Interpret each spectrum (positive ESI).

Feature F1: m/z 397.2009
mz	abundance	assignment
91.0533	220
117.0675	344
119.0856	8159	C9H11+
133.0656	556	C9H9O+
135.0783	369
143.0775	207
143.0868	207
157.0984	289
181.1004	233
199.1143	1262
199.1528	244
199.1752	244
209.0706	250
209.0815	644	C11H13O4+
263.1261	749
380.3162	450
397.1986	10000	precursor
Annotation?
Composition C24H29O5+; not identified further. This scan alone may not settle the call. Retention time: 35 s.

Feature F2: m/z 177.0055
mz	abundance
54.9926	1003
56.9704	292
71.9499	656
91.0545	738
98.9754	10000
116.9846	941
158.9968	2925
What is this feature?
Likely metal adduct ion. Retention time: 92 s.

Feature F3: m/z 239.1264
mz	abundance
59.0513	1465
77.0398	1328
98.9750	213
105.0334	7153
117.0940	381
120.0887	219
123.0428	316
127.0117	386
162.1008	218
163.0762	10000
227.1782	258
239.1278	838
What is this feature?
Ranked ion formulas (unconfirmed): C13H19O4+ (38% of fragment height). Retention time: 32 s.

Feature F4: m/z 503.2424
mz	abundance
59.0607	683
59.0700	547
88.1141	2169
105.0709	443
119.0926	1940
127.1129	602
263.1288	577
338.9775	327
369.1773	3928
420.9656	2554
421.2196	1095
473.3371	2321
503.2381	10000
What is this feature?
By mass alone: 105.0709 C8H9+, 59.0607 C2H7N2+. Retention time: 102 s.

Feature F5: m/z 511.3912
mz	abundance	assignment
86.0972	511	C5H12N+
104.1073	2549	C5H14NO+
105.1106	707
124.9998	580	C2H6O4P+
184.0735	10000	C5H15NO4P+
185.0760	2916
258.1094	211
328.2931	561
434.2763	291
493.3481	4781
509.7214	339
Annotation?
Likely formula C25H52NO6P ([M+NH4]+, ion C25H56N2O6P+). Retention time: 117 s.

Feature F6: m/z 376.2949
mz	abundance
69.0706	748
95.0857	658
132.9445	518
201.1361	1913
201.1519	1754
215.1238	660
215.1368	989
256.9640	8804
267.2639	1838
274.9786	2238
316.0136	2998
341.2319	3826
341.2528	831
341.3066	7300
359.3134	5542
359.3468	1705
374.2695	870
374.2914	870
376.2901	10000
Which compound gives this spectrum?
By mass alone: 95.0857 C7H11+, 69.0706 C5H9+. Retention time: 273 s.

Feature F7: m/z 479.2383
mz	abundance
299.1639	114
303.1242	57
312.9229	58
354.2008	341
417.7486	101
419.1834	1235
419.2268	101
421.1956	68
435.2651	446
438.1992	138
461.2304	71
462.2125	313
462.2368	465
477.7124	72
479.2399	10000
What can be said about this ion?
Neutral losses: NH3 to 462.2125. Ranked ion formulas (unconfirmed): C25H39N2O3S2+ (82% of fragment height). Retention time: 57 s.

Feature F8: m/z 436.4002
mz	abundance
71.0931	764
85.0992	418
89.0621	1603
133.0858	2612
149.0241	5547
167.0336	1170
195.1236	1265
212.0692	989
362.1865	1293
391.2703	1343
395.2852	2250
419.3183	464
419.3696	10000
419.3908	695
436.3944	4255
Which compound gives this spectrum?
Best ion formula, uncertain: C24H54NO5+. The call may need more than this one scan. Retention time: 222 s.

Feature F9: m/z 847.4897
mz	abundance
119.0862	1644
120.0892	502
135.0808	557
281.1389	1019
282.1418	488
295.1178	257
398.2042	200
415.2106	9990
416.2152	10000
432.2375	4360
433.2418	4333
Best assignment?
By mass alone: 135.0808 C9H11O+, 119.0862 C9H11+. Retention time: 39 s.

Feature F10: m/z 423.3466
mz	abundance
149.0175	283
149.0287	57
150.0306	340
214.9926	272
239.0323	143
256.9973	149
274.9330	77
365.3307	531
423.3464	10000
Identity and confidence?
Best ion formula, uncertain: C24H48NaO4+. This ion alone may not settle the call. Retention time: 222 s.

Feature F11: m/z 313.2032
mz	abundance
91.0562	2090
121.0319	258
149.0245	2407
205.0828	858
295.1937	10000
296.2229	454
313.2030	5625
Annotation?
Neutral losses: H2O to 295.1937. Ranked ion formulas (unconfirmed): C18H25N4O+ (36% of fragment height). Retention time: 137 s.

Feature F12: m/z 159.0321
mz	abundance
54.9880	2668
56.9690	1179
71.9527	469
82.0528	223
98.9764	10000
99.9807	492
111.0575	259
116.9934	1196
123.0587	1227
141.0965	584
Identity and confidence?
Likely inorganic or metal-containing ion. Retention time: 150 s.

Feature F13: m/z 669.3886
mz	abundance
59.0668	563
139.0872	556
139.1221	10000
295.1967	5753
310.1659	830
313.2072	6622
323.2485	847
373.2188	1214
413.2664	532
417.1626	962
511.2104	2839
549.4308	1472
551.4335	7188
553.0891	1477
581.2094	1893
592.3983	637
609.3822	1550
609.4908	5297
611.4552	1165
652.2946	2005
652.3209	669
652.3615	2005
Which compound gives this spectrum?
Neutral losses: NH3 to 652.3615. By mass alone: 139.0872 C7H11N2O+. Retention time: 133 s.

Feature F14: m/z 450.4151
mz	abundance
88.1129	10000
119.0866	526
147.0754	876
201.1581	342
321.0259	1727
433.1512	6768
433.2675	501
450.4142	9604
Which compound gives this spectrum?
By mass alone: 119.0866 C9H11+, 88.1129 C5H14N+. Retention time: 107 s.

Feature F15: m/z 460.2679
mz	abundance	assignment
119.0851	4531	C9H11+
133.0636	3450
135.0808	1444	C9H11O+
159.1153	6611
169.0974	1237
187.1112	7158	C13H15O+
193.1193	837
233.1159	2969	C14H17O3+
249.1121	1403	C14H17O4+
271.1895	2037	C15H27O4+
275.1642	1752	C17H23O3+
291.1672	799
299.2187	4827
309.1669	2344
327.2488	1305
355.2936	1261
379.2337	1498	C21H33NO5+•
383.1958	1179
415.2091	1499	C24H31O6+
425.2308	10000	C26H33O5+
443.2811	4797
460.2745	2593	precursor
What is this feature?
Best ion formula, uncertain: C26H38NO6+. Retention time: 64 s.

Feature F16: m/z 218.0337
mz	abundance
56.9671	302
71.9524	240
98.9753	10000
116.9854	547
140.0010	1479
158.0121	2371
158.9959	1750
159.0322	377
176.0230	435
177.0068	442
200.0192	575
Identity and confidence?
Reads as calcium adduct ion (CaC6H12NO5+). Retention time: 6 s.

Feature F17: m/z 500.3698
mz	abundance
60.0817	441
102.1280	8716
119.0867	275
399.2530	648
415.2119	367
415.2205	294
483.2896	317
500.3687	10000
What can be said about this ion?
By mass alone: 102.1280 C6H16N+, 60.0817 C3H10N+. Ranked ion formulas (unconfirmed): C31H50NO4+ (63% of fragment height). Retention time: 73 s.

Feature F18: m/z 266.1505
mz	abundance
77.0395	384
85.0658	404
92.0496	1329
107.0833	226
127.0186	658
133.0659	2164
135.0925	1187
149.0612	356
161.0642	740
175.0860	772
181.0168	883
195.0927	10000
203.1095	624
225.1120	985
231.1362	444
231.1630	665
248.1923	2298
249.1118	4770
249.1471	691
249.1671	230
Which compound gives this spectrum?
By mass alone: 92.0496 C6H6N+. Ranked ion formulas (unconfirmed): C13H20N3O3+ (69% of fragment height). Retention time: 28 s.

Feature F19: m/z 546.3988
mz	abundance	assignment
71.0900	142
89.0638	223
121.0636	311
133.0854	475
165.0912	369	C10H13O2+
177.1147	352
209.1212	140
247.2044	312	C17H27O+
291.2286	634
328.2544	131
335.2632	318
356.2871	293
357.2866	320
359.2101	153
384.3218	300
403.2333	1025	C20H35O8+
425.1526	149
426.1571	786
444.1681	237
529.3705	3674	C29H53O8+
529.4393	148
546.3983	10000	precursor
Annotation?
Likely formula C29H52O8 ([M+NH4]+, ion C29H56NO8+). This scan alone may not settle the call. Retention time: 90 s.
Possible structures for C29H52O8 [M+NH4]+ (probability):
- CCCCCCC(C)(C)c1ccc(OCCOCCOCCOCCOCCOCCOCCO)cc1 (0.28)
- CCCCCCCCCc1ccc(OCCOCCOCCOCCOCCOCCOCCO)cc1 (0.13)
- CCC(C)CCC(CC)c1ccc(OCCOCCOCCOCCOCCOCCOCCO)cc1 (0.04)
- CC(C)CCCCCCc1ccc(OCCOCCOCCOCCOCCOCCOCCO)cc1 (0.04)
- something else (0.51)

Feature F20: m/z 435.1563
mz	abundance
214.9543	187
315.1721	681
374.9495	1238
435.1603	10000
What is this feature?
Composition C24H28KO5+; not identified further. This ion alone may not settle the call. Retention time: 72 s.

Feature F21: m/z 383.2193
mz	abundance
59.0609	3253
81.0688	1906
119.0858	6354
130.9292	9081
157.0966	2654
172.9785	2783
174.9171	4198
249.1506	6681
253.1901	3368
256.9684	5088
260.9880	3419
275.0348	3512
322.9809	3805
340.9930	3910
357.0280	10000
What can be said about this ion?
By mass alone: 119.0858 C9H11+, 59.0609 C2H7N2+. Retention time: 95 s.

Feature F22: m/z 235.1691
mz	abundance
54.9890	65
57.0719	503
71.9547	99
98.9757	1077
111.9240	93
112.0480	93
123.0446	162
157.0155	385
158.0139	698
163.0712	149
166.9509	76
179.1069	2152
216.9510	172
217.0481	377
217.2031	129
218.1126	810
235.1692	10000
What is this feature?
Likely formula C15H22O2 ([M+H]+, ion C15H23O2+). Retention time: 6 s.

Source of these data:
Method: positive mode
Run type: pooled QC
Dataset: Metabolomics Workbench ST000699 - GNPS - Human vitreous amino acid & lipid analysis
Keywords: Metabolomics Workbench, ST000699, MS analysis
